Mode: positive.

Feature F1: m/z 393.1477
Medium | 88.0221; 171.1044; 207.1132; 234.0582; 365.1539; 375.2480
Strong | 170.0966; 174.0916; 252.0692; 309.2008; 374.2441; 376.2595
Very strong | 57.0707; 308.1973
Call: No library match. Formula: undetermined. Neutral losses: CO to 365.1539. By mass alone: 57.0707 C4H9+. Retention 26.1 min.

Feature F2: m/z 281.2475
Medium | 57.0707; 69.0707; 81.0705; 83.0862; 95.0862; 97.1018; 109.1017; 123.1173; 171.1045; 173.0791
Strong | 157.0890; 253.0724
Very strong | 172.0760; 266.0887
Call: Composition C18H33O2+; not identified further. This scan alone may not settle the call. Retention 26.1 min.

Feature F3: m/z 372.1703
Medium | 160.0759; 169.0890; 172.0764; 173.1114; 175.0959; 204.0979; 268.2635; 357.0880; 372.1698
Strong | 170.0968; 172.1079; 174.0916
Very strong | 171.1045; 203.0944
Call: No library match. Formula: undetermined. Retention 26.1 min.

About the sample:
Source given for the study: environmental samples
Method: amino acid targeted analysis
Material: fracking fluid
Data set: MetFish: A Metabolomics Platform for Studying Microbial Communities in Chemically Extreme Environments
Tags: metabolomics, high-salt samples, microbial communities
